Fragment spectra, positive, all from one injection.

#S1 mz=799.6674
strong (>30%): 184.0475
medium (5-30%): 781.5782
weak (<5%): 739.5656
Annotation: Best ion formula, uncertain: C46H92N2O6P+. This scan alone may not settle the call. Retention time: 22.9 min.

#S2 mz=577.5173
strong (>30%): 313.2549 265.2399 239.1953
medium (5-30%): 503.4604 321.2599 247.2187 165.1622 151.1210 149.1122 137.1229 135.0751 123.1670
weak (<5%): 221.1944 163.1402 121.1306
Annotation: Best ion formula, uncertain: C37H69O4+. This scan alone may not settle the call. Some main peaks are unassigned, so the spectrum may be mixed. Retention time: 23.1 min.

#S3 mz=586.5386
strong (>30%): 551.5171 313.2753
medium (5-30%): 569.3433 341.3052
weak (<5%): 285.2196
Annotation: The ion is C35H72NO5+. Some main peaks are unassigned, so the spectrum may be mixed. Retention time: 23.1 min.

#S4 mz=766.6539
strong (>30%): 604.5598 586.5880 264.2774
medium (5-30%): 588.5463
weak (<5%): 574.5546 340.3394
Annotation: The ion is C46H88NO7+. This scan alone may not settle the call. Retention time: 23.3 min.

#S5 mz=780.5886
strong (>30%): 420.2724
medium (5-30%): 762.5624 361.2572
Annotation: Best ion formula, uncertain: C45H83NO7P+. This scan alone may not settle the call. Retention time: 22.9 min.

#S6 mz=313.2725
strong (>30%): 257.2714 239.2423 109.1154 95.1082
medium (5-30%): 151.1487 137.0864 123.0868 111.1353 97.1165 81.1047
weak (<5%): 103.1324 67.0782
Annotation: The ion is C19H37O3+. This scan alone may not settle the call. Some main peaks are unassigned, so the spectrum may be mixed. Retention time: 23.2 min.

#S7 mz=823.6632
strong (>30%): 764.5938 [C43H84NNaO6P+ (C3H9N lost)] 641.6043 640.6010
medium (5-30%): 765.5966 146.9819 [C2H5NaO4P+]
weak (<5%): 823.6683 [C46H93N2NaO6P+ precursor]
Annotation: Likely formula C46H93N2O6P ([M+Na]+, ion C46H93N2NaO6P+). Class: Sphingolipids. Retention time: 23.5 min.

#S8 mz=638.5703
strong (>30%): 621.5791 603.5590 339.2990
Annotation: Best ion formula, uncertain: C39H76NO5+. Some main peaks are unassigned, so the spectrum may be mixed. Retention time: 23.2 min.

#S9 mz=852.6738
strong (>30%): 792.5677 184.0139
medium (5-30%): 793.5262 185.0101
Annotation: Probably PC O-42:5, C50H92NO7P, as [M+H]+. The selected precursor is its M+2 isotope peak. Retention time: 22.7 min.

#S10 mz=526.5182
strong (>30%): 526.5200 [C33H68NO3+ precursor] 283.2638 [C18H35O2+] 270.2796 [C17H36NO+]
medium (5-30%): 298.3109 [C19H40NO+] 284.2672 271.2830 255.2326 [C16H31O2+]
weak (<5%): 288.2901 [C17H38NO2+]
Annotation: The ion is C33H68NO3+. This scan alone may not settle the call. Retention time: 22.7 min.

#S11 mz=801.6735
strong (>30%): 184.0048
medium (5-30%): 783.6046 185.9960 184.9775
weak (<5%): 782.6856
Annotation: Best ion formula, uncertain: C46H92N2O6P+. The selected precursor is its M+2 isotope peak. Retention time: 22.8 min.

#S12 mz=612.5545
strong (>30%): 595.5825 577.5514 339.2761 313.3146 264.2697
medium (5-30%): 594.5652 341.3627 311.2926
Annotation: Best ion formula, uncertain: C37H74NO5+. Some main peaks are unassigned, so the spectrum may be mixed. Retention time: 23.2 min.

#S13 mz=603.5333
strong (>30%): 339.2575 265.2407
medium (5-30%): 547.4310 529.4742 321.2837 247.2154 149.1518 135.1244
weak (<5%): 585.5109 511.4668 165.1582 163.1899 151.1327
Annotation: Best ion formula, uncertain: C39H71O4+. This scan alone may not settle the call. Some main peaks are unassigned, so the spectrum may be mixed. Retention time: 23.2 min.

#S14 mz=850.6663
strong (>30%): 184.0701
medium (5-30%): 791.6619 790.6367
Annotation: The ion is C50H93NO7P+. This scan alone may not settle the call. Retention time: 22.8 min.

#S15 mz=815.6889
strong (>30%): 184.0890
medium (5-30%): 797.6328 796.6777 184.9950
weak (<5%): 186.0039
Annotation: A weak lead: SM 42:2;O2, C47H93N2O6P, [M+H]+. The selected precursor is its M+2 isotope peak. Retention time: 22.9 min.

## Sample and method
Source: Homo sapiens
Sample: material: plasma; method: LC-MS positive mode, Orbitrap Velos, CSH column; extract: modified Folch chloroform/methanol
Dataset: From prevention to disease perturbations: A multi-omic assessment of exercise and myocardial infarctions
